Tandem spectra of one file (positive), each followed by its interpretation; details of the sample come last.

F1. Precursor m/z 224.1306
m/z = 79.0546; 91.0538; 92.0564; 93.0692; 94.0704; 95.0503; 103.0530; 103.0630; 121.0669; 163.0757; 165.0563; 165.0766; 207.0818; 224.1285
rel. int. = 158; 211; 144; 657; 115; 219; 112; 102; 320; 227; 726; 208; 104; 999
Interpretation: Ion formula probably C12H18NO3+. (p = 0.86). Retention 8.4 min.
Peaks: 224.1285: precursor; 165.0563: C9H9O3+ (loss of C3H9N); 163.0757: C10H11O2+ (loss of C2H7NO); 103.0530: C8H7+; 95.0503: C6H7O+; 93.0692: C7H9+; 91.0538: C7H7+; 79.0546: C6H7+

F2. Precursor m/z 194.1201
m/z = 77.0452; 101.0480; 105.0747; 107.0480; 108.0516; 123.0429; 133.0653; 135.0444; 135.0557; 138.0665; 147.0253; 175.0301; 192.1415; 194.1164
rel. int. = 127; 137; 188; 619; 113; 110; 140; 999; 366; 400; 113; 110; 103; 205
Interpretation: C11H16NO2+; most likely C11H15NO2 as [M+H]+. No structure assigned. (p = 0.86). Retention 8.5 min.
Peaks: 194.1164: precursor; 135.0444: C8H7O2+ (loss of C3H9N); 133.0653: C9H9O+ (loss of C2H7NO); 123.0429: C7H7O2+ (loss of C4H9N); 107.0480: C7H7O+ (loss of C4H9NO)

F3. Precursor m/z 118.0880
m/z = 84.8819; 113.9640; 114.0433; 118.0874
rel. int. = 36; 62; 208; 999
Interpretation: Ion formula probably C5H12NO2+. Retention 8.5 min.

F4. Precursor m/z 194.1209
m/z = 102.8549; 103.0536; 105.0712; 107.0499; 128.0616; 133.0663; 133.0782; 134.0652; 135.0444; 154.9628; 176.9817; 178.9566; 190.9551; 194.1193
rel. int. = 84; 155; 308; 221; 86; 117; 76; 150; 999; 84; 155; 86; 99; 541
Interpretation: Ion formula probably C11H16NO2+. (p = 0.86). Retention 8.6 min.
Peaks: 194.1193: precursor; 135.0444: C8H7O2+ (loss of C3H9N); 133.0663: C9H9O+ (loss of C2H7NO); 107.0499: C7H7O+ (loss of C4H9NO); 105.0712: C8H9+ (loss of C3H7NO2); 103.0536: C8H7+ (loss of C3H9NO2)

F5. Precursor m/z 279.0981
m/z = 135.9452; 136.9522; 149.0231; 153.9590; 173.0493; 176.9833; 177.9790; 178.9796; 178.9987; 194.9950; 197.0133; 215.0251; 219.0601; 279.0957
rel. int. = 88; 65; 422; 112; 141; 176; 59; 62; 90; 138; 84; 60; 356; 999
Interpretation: Ion formula probably C18H16OP+. This spectrum alone may not be enough to confirm it. Some main peaks are unassigned, so the spectrum may be mixed. Retention 8.6 min.

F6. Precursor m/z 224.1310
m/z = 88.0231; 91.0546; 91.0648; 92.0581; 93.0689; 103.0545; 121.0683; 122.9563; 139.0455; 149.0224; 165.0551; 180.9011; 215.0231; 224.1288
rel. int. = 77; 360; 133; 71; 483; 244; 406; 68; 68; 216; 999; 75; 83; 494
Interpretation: The ion is C12H18NO3+. A better scan would help confirm this. (p = 0.94). Retention 8.7 min.
Peaks: 224.1288: precursor; 165.0551: C9H9O3+ (loss of C3H9N); 103.0545: C8H7+; 93.0689: C7H9+; 91.0546: C7H7+

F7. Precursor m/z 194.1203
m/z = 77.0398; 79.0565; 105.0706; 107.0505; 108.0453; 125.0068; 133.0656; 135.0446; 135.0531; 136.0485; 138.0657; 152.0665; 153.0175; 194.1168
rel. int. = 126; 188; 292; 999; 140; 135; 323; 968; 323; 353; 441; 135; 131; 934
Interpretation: C11H16NO2+; most likely C11H15NO2 as [M+H]+. No structure assigned. (p = 0.89). Retention 8.7 min.
Peaks: 194.1168: precursor; 135.0446: C8H7O2+ (loss of C3H9N); 133.0656: C9H9O+ (loss of C2H7NO); 108.0453: C6H6NO+ (loss of C5H10O); 107.0505: C7H7O+ (loss of C4H9NO); 105.0706: C8H9+ (loss of C3H7NO2); 77.0398: C6H5+

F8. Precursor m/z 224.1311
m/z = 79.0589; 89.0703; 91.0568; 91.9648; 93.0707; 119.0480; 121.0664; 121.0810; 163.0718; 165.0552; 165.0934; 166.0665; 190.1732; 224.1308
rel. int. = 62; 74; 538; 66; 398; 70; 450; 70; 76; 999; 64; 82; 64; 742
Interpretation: Ion formula probably C12H18NO3+. (p = 0.83). Retention 8.7 min.
Peaks: 224.1308: precursor; 165.0552: C9H9O3+ (loss of C3H9N); 121.0664: C8H9O+; 119.0480: C8H7O+; 93.0707: C7H9+

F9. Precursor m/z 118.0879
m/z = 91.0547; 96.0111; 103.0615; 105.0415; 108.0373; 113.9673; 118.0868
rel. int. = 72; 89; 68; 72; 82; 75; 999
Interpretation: Ion formula probably C5H12NO2+. A better scan would help confirm this. Retention 8.8 min.

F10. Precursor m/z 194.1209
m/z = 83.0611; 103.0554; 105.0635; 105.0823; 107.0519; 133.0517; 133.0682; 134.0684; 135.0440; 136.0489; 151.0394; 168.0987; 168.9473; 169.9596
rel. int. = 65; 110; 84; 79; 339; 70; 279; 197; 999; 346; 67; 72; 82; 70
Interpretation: Ion formula probably C11H16NO2+. Retention 8.8 min.

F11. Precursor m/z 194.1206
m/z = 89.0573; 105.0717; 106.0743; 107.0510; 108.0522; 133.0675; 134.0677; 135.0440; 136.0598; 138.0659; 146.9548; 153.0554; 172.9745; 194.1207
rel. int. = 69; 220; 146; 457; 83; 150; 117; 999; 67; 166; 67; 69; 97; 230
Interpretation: Ion formula probably C11H16NO2+. (p = 0.81). Retention 8.8 min.
Peaks: 135.0440: C8H7O2+ (loss of C3H9N); 107.0510: C7H7O+ (loss of C4H9NO); 105.0717: C8H9+ (loss of C3H7NO2)

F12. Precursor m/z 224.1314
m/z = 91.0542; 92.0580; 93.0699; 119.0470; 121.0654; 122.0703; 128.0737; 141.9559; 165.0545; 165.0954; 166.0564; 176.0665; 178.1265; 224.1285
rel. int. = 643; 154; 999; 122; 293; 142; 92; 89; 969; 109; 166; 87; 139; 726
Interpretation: The ion is C12H18NO3+. A better scan would help confirm this. (p = 0.94). Retention 8.8 min.
Peaks: 224.1285: precursor; 165.0545: C9H9O3+ (loss of C3H9N); 121.0654: C8H9O+; 93.0699: C7H9+; 91.0542: C7H7+

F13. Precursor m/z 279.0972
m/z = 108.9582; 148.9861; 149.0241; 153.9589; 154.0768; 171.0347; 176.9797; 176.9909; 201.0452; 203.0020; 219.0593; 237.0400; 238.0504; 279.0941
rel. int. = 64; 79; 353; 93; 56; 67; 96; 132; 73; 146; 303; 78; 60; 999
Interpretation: Formula: undetermined. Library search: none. Retention 8.9 min.

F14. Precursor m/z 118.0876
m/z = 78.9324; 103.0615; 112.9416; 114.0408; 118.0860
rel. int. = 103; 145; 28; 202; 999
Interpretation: Ion formula probably C5H12NO2+. Retention 8.9 min.

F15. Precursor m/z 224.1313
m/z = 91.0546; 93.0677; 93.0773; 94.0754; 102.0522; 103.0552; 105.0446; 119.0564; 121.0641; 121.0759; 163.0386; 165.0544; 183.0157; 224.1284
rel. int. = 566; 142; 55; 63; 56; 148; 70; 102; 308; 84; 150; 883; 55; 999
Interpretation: Ion formula probably C12H18NO3+. (p = 0.85). Retention 9.0 min.
Peaks: 224.1284: precursor; 165.0544: C9H9O3+ (loss of C3H9N); 121.0641: C8H9O+; 103.0552: C8H7+; 91.0546: C7H7+

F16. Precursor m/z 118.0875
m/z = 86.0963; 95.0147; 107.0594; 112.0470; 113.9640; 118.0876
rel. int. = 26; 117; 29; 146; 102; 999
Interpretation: Ion formula probably C5H12NO2+. Retention 9.0 min.

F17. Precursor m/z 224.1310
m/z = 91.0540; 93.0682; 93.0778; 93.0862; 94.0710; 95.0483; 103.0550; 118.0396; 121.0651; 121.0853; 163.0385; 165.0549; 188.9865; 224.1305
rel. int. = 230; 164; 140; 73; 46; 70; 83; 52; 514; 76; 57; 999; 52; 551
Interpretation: Ion formula probably C12H18NO3+. (p = 0.87). Retention 9.0 min.
Peaks: 224.1305: precursor; 165.0549: C9H9O3+ (loss of C3H9N); 121.0853: C5H13O3+; 121.0651: C8H9O+; 103.0550: C8H7+; 95.0483: C6H7O+; 93.0682: C7H9+; 91.0540: C7H7+

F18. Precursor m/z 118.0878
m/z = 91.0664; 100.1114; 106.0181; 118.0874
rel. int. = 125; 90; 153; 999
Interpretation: Ion formula probably C5H12NO2+. Retention 9.1 min.

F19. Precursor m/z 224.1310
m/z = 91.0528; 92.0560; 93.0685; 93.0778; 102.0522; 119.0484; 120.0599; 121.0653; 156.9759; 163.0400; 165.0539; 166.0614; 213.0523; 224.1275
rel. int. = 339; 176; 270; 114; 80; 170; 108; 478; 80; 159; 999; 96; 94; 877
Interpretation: Ion formula probably C12H18NO3+. (p = 0.86). Retention 9.1 min.
Peaks: 224.1275: precursor; 165.0539: C9H9O3+ (loss of C3H9N); 121.0653: C8H9O+; 119.0484: C8H7O+; 93.0685: C7H9+; 91.0528: C7H7+

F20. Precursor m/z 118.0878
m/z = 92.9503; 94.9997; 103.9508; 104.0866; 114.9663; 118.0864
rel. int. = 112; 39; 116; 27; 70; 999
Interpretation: Ion formula probably C5H12NO2+. Retention 9.2 min.

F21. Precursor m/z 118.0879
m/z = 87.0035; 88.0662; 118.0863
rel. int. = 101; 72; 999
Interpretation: Ion formula probably C5H12NO2+. A better scan would help confirm this. Retention 9.2 min.

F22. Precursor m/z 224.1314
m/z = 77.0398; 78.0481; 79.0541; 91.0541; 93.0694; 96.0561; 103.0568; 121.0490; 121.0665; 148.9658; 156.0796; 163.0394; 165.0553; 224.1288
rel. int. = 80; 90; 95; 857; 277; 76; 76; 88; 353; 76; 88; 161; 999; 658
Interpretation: Ion formula probably C12H18NO3+. (p = 0.84). Retention 9.3 min.
Peaks: 224.1288: precursor; 165.0553: C9H9O3+ (loss of C3H9N); 156.0796: C11H10N+ (loss of CH8O3); 121.0665: C8H9O+; 93.0694: C7H9+; 91.0541: C7H7+; 79.0541: C6H7+; 77.0398: C6H5+

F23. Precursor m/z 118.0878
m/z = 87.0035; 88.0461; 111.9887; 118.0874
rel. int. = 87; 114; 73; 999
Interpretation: Ion formula probably C5H12NO2+. Retention 9.3 min.

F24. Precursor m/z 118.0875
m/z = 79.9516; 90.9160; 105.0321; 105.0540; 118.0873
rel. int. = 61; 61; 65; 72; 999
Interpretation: Ion formula probably C5H12NO2+. Retention 9.3 min.

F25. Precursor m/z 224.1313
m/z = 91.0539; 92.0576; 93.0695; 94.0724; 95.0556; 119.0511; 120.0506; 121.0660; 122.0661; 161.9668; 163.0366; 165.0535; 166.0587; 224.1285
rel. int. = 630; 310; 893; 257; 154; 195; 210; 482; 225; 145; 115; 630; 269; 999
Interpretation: The ion is C12H18NO3+. A better scan would help confirm this. (p = 0.97). Retention 9.4 min.
Peaks: 224.1285: precursor; 165.0535: C9H9O3+ (loss of C3H9N); 121.0660: C8H9O+; 119.0511: C8H7O+; 93.0695: C7H9+; 91.0539: C7H7+

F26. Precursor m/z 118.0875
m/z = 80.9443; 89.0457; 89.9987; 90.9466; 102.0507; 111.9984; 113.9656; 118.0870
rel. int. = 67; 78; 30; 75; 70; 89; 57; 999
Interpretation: Ion formula probably C5H12NO2+. Retention 9.5 min.

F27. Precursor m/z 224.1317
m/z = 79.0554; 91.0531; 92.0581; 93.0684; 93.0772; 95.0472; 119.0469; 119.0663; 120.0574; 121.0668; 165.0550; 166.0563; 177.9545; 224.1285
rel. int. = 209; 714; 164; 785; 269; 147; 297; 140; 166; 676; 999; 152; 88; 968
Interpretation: The ion is C12H18NO3+. A better scan would help confirm this. (p = 0.94). Retention 9.5 min.
Peaks: 224.1285: precursor; 165.0550: C9H9O3+ (loss of C3H9N); 93.0684: C7H9+; 91.0531: C7H7+; 79.0554: C6H7+

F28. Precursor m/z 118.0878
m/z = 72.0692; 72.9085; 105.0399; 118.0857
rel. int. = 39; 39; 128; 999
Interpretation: Ion formula probably C5H12NO2+. Retention 9.5 min.

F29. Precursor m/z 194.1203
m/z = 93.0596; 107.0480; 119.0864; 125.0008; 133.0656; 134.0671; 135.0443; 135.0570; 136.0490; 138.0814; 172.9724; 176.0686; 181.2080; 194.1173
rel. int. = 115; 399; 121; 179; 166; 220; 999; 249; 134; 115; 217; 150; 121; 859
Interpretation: Ion formula probably C11H16NO2+. (p = 0.82). Retention 9.5 min.
Peaks: 194.1173: precursor; 135.0443: C8H7O2+ (loss of C3H9N); 133.0656: C9H9O+ (loss of C2H7NO); 119.0864: C9H11+ (loss of C2H5NO2); 107.0480: C7H7O+ (loss of C4H9NO)
